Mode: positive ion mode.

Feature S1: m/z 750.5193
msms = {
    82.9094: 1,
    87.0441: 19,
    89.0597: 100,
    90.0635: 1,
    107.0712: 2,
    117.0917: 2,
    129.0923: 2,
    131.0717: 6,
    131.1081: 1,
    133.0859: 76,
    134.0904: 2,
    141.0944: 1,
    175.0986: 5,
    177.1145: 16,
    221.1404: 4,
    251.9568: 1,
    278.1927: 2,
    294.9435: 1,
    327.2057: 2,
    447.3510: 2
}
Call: Fragments with one fitting formula: 89.0597 C4H9O2+, 87.0441 C4H7O2+. Eluted at 3.8 min.

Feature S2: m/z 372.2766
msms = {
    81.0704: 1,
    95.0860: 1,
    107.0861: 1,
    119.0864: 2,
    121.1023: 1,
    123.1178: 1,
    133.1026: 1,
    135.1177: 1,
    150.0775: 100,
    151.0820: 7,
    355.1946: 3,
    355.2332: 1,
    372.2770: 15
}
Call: Best ion formula, uncertain: C20H38NO5+. A better scan would help confirm this. Eluted at 3.8 min.

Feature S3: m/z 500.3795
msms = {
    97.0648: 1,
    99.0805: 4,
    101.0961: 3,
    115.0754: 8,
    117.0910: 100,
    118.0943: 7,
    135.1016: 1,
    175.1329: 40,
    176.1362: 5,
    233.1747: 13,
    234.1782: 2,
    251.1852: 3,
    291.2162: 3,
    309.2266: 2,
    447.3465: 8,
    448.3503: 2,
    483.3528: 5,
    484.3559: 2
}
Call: Likely PPG (8), CC(O)COC(C)COC(C)COC(C)COC(C)COC(C)COC(C)COC(C)CO (C24H50O9, [M+NH4]+). Class: Organooxygen compounds. Estimated probability 0.77. Eluted at 3.8 min.
Candidates for C24H50O9 [M+NH4]+, with the chance of each: PPG (8), CC(O)COC(C)COC(C)COC(C)COC(C)COC(C)COC(C)COC(C)CO (0.77); OCCCOCCCOCCCOCCCOCCCOCCCOCCCOCCCO (0.05); CC(O)COC(C)COC(C)COC(C)COCC(C)OCC(C)OCC(C)OCC(C)O (0.04); not listed (0.14)
Peak formulas, by exact mass: 483.3528 = C24H51O9+; 233.1747 = C12H25O4+; 175.1329 = C9H19O3+; 117.0910 = C6H13O2+; 115.0754 = C6H11O2+; 99.0805 = C6H11O+

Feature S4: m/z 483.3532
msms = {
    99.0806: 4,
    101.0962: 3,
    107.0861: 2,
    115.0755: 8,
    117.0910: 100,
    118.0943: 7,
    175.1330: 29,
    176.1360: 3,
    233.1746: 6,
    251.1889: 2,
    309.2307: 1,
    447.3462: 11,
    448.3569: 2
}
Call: Tentatively PPG (8), CC(O)COC(C)COC(C)COC(C)COC(C)COC(C)COC(C)COC(C)CO (C24H50O9, [M+H]+). Class: Organooxygen compounds. Estimated probability 0.62. Eluted at 3.8 min.
Candidates for C24H50O9 [M+H]+, with the chance of each: PPG (8), CC(O)COC(C)COC(C)COC(C)COC(C)COC(C)COC(C)COC(C)CO (0.62); CC(O)COC(C)COC(C)COC(C)COCC(C)OCC(C)OCC(C)OCC(C)O (0.06); OCCCOCCCOCCCOCCCOCCCOCCCOCCCOCCCO (0.06); not listed (0.26)
Peak formulas, by exact mass: 233.1746 = C12H25O4+; 175.1330 = C9H19O3+; 117.0910 = C6H13O2+; 115.0755 = C6H11O2+; 99.0806 = C6H11O+

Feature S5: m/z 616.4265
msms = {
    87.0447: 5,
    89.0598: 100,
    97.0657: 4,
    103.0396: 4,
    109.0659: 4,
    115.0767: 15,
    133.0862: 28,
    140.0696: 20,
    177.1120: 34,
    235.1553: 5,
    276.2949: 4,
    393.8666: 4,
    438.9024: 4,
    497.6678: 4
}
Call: Fragments with one fitting formula: 133.0862 C6H13O3+, 89.0598 C4H9O2+, 87.0447 C4H7O2+. Eluted at 3.8 min.

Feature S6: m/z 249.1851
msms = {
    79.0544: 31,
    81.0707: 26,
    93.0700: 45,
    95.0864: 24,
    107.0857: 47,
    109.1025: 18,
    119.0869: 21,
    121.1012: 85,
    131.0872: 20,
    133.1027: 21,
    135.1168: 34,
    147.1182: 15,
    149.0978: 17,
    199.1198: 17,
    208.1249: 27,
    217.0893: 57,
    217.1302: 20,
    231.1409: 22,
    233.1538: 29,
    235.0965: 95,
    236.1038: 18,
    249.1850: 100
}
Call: The ion is C16H25O2+. Eluted at 3.8 min.

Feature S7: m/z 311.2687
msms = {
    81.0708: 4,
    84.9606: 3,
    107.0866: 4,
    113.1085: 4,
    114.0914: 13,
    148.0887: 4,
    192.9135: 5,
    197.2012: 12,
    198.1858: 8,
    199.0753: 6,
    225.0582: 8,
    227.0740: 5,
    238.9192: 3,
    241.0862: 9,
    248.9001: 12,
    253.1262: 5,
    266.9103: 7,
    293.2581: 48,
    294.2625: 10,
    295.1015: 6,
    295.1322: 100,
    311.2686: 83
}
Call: The ion is C18H35N2O2+. A better scan would help confirm this. Eluted at 3.8 min.

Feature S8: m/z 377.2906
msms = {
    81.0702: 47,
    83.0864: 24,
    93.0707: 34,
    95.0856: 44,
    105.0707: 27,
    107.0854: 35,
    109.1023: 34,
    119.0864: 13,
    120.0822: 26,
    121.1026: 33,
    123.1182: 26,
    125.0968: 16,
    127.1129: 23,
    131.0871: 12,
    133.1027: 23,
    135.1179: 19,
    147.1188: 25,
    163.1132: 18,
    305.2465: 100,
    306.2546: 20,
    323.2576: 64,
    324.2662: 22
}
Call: Formula candidates: C20H41O6+ (60% of fragment height). Mass differences fit 3 H2O to 323.2576. Fragments with one fitting formula: 125.0968 C8H13O+, 119.0864 C9H11+, 107.0854 C8H11+, 105.0707 C8H9+, 95.0856 C7H11+, 93.0707 C7H9+, 83.0864 C6H11+, 81.0702 C6H9+. Eluted at 3.8 min.

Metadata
Organism: Zea mays
MS platform: Q-Exactive
Preparation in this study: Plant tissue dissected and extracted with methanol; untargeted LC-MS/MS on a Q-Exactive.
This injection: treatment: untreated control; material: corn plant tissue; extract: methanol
Data set: Corn-Bacillus Interaction V
